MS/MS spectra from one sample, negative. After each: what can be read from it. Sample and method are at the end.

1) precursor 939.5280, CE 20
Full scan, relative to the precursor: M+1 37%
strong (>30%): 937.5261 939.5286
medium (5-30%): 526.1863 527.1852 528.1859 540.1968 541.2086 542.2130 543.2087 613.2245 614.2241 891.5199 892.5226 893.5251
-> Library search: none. No formula scored well. Mass differences fit CH2O2 to 893.5251, CH4S to 891.5199. Eluted at 5.2 min.

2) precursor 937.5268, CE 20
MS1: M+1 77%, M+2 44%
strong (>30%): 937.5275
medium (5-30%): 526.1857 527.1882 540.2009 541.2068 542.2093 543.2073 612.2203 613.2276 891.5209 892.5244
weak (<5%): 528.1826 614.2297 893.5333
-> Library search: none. No formula scored well. Mass differences fit CO2 to 893.5333, CH2O2 to 891.5209. Eluted at 5.2 min.

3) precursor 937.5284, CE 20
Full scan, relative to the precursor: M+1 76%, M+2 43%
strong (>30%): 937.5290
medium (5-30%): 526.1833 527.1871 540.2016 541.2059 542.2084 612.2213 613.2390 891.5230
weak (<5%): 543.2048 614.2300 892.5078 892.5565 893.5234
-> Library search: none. No formula scored well. Mass differences fit CH3NO to 892.5078, CH2O2 to 891.5230. Eluted at 5.3 min.

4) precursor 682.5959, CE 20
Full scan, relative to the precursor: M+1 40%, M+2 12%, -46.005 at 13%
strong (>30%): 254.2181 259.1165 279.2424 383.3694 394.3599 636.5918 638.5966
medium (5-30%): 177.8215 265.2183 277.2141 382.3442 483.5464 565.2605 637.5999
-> Ion formula probably C41H80NO6-. Some main peaks are unassigned, so the spectrum may be mixed. Eluted at 5.4 min.

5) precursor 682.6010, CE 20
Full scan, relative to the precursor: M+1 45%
strong (>30%): 338.3475 636.5933 [C40H78NO4- (loss of CH2O2)] 637.6080
medium (5-30%): 139.8419 265.2189 [C17H29O2-] 277.2198 382.3377 387.1506 394.3667 [C25H48NO2-] 600.5663 636.5261 637.5784 [C40H77O5- (loss of CH3NO)] 638.6077 [C40H80NO4- (loss of CO2)] 640.9593
-> Ion formula probably C41H80NO6-. Estimated probability 0.65. Eluted at 5.4 min.

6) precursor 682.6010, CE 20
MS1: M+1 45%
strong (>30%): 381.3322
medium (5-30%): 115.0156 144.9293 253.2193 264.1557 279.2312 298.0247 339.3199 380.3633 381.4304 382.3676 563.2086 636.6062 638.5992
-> Ion formula probably C41H80NO6-. A better scan would help confirm this. Some main peaks are unassigned, so the spectrum may be mixed. Eluted at 5.4 min.

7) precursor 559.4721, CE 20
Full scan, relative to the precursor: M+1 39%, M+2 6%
strong (>30%): 125.0256 [C6H5O3-] 559.4745 [precursor]
medium (5-30%): 125.0403 449.5242 473.4739 [C33H61O- (loss of C3H2O3)] 515.4896 516.4619 516.4838
weak (<5%): 122.0377 124.9513 125.9604 134.0085 391.8749 449.4611
-> Ion C36H63O4-, likely [M-H]- of C36H64O4; structure open. A better scan would help confirm this. Estimated probability 0.87. Eluted at 5.5 min.
Possible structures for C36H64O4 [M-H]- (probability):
- 0.15 CCCCCCCCCCCCCCCCCCCCCCCCCCCCCC(=O)c1c(O)cc(O)cc1O (in silico)
- 0.85 other

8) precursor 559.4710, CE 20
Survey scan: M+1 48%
strong (>30%): 125.0236 [C6H5O3-] 559.4767 [precursor]
medium (5-30%): 449.4666 473.5039 474.4689 515.4590 515.4934 516.4889 517.4641 [C34H61O3- (loss of C2H2O)]
weak (<5%): 123.0428 124.0481 300.2777 450.4799 516.5092
-> Ion C36H63O4-, likely [M-H]- of C36H64O4; structure open. Estimated probability 0.90. Eluted at 5.5 min.
Possible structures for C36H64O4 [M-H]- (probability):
- 0.18 CCCCCCCCCCCCCCCCCCCCCCCCCCCCCC(=O)c1c(O)cc(O)cc1O (in silico)
- 0.82 other

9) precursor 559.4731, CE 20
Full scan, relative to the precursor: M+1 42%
strong (>30%): 125.0240 [C6H5O3-] 559.4733 [precursor]
medium (5-30%): 125.1050 126.0320 449.4639 473.4669 515.4816 [C35H63O2- (loss of CO2)] 516.4886
weak (<5%): 449.5165 450.4845 451.4787 458.4350 474.4724 517.4683
-> Ion C36H63O4-, likely [M-H]- of C36H64O4; structure open. A better scan would help confirm this. Estimated probability 0.86. Eluted at 5.5 min.
Possible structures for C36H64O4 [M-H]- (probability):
- 0.15 CCCCCCCCCCCCCCCCCCCCCCCCCCCCCC(=O)c1c(O)cc(O)cc1O (in silico)
- 0.85 other

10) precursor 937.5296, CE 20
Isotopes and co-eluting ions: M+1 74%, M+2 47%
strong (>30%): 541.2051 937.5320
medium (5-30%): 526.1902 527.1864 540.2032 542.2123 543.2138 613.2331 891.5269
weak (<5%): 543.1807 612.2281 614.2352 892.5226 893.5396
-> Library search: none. No formula scored well. Mass differences fit CO2 to 893.5396, CH2O2 to 891.5269. Eluted at 5.5 min.

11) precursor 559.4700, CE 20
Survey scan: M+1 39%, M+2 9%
strong (>30%): 125.0247 [C6H5O3-] 559.4742 [precursor]
medium (5-30%): 449.4869 473.4837 475.4568 515.4816 [C35H63O2- (loss of CO2)] 515.5112 516.5010 517.4630 [C34H61O3- (loss of C2H2O)]
weak (<5%): 123.0469 135.0475 421.1484 450.4770 451.4822
-> Ion C36H63O4-, likely [M-H]- of C36H64O4; structure open. Estimated probability 0.88. Eluted at 5.5 min.
Possible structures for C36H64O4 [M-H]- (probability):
- 0.12 CCCCCCCCCCCCCCCCCCCCCCCCCCCCCC(=O)c1c(O)cc(O)cc1O (in silico)
- 0.88 other

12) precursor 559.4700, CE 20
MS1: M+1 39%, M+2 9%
strong (>30%): 125.0240 [C6H5O3-]
medium (5-30%): 122.0354 126.0295 127.0312 474.4684 515.4837 [C35H63O2- (loss of CO2)] 518.4881
weak (<5%): 125.0640 433.4268 449.4492 473.8206 475.4592 478.5138 516.4863
-> Ion C36H63O4-, likely [M-H]- of C36H64O4; structure open. A better scan would help confirm this. Estimated probability 0.89. Eluted at 5.5 min.
Possible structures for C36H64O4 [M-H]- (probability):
- 0.17 CCCCCCCCCCCCCCCCCCCCCCCCCCCCCC(=O)c1c(O)cc(O)cc1O (in silico)
- 0.83 other

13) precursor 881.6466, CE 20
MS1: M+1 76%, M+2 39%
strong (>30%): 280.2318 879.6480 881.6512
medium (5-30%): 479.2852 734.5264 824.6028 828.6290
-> Ion formula probably C54H89O9-. A better scan would help confirm this. Eluted at 5.7 min.

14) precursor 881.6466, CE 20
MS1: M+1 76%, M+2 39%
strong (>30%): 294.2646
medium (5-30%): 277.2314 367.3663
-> Ion formula probably C54H89O9-. A better scan would help confirm this. Some main peaks are unassigned, so the spectrum may be mixed. Eluted at 5.7 min.

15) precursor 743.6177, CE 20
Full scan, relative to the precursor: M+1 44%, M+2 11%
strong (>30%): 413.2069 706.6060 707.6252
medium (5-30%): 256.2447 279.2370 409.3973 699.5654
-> Ion formula probably C47H83O6-. A better scan would help confirm this. Eluted at 5.7 min.

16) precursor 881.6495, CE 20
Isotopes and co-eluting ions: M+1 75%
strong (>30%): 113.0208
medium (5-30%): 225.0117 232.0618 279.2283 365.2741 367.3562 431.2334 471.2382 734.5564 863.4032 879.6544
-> Ion formula probably C54H89O9-. A better scan would help confirm this. Some main peaks are unassigned, so the spectrum may be mixed. Eluted at 5.7 min.

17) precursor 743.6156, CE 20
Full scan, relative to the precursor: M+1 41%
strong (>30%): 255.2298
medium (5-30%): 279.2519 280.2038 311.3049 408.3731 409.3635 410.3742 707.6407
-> Ion formula probably C47H83O6-. A better scan would help confirm this. Some main peaks are unassigned, so the spectrum may be mixed. Eluted at 5.7 min.

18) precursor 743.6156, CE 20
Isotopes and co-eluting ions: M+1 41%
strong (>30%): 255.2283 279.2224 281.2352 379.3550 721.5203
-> Ion formula probably C47H83O6-. A better scan would help confirm this. Some main peaks are unassigned, so the spectrum may be mixed. Eluted at 5.7 min.

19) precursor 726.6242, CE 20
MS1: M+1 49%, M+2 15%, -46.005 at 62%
strong (>30%): 680.6264 681.6245 682.6310 [C42H84NO5- (loss of CO2)]
medium (5-30%): 337.3461 [C23H45O-] 382.3656 [C24H48NO2-] 383.3387
weak (<5%): 275.2047 312.3019 337.3663 384.3648 426.3903 428.3343 500.3774 648.6055
-> Ion formula C43H84NO7-; adduct and structure open. Likely class: Sphingolipids. Estimated probability 1.00. Eluted at 5.7 min.

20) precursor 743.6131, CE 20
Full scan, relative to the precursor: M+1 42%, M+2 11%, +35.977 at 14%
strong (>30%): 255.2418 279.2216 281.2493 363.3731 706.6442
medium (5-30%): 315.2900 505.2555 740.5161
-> Ion formula probably C47H83O6-. A better scan would help confirm this. Some main peaks are unassigned, so the spectrum may be mixed. Eluted at 5.7 min.

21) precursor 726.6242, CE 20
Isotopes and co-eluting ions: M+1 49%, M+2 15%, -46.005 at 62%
strong (>30%): 257.2374 680.6259 681.5961
medium (5-30%): 383.3375 426.3586 [C25H48NO4-] 682.6093 689.6147
-> Ion formula probably C43H84NO7-. Likely class: Sphingolipids. Estimated probability 0.81. Eluted at 5.7 min.

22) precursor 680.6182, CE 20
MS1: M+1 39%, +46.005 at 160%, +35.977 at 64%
strong (>30%): 337.3477 [C23H45O-] 383.3484 680.6189 [precursor]
medium (5-30%): 253.2216 338.3561 365.3415 [C24H45O2-] 382.3515 384.3419 426.3919 [C26H52NO3-] 427.4046 438.3998
weak (<5%): 265.2227 384.3730 439.3924
-> Ion formula C42H82NO5-; adduct and structure open. Likely class: Sphingolipids. A better scan would help confirm this. Estimated probability 0.97. Eluted at 5.7 min.

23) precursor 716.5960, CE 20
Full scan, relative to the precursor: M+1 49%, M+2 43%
strong (>30%): 680.6201 [C42H82NO5- (loss of HCl)] 681.6252
medium (5-30%): 337.3534 337.9312 383.3566 392.3823 438.4105 682.6171 716.5995 [precursor]
weak (<5%): 280.2479 381.3334 382.3562 681.8334 683.5809
-> Likely the lipid Cer 42:1;O4 (C42H83NO5, [M+Cl]-). This ion alone may not settle the call. Estimated probability 0.82. Eluted at 5.7 min.

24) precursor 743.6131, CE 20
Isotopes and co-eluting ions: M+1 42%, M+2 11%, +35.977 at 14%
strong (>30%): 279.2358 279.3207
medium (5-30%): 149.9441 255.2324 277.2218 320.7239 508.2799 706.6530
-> Ion formula probably C47H83O6-. A better scan would help confirm this. Some main peaks are unassigned, so the spectrum may be mixed. Eluted at 5.7 min.

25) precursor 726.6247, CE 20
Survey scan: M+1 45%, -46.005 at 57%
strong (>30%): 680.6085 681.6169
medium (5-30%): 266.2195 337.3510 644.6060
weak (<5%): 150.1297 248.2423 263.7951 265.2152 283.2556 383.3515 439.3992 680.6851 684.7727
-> Ion formula C43H84NO7-; adduct and structure open. A better scan would help confirm this. Eluted at 5.7 min.

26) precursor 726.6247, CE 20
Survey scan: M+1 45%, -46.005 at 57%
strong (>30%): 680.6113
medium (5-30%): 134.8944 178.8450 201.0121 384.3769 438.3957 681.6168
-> Ion formula probably C43H84NO7-. Eluted at 5.7 min.

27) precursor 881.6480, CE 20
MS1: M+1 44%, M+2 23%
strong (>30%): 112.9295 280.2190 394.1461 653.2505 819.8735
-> Ion formula probably C54H89O9-. A better scan would help confirm this. Some main peaks are unassigned, so the spectrum may be mixed. Eluted at 5.8 min.

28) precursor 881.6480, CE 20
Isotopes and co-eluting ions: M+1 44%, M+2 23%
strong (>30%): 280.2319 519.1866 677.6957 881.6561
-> Ion formula probably C54H89O9-. A better scan would help confirm this. Eluted at 5.8 min.

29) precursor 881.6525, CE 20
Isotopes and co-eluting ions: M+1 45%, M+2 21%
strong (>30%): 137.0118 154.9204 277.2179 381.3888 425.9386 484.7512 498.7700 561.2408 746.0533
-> Ion formula probably C54H89O9-. Some main peaks are unassigned, so the spectrum may be mixed. Eluted at 5.8 min.

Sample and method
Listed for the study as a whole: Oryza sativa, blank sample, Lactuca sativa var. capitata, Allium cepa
Mass spectrometer: Waters Xevo G2 Q-Tof
Run details: tissue: leaf, stem base; cultivar: Okayama saradana; growth med: soil (promix and vermiculite); organism: Lactuca sativa var. capitata
Dataset: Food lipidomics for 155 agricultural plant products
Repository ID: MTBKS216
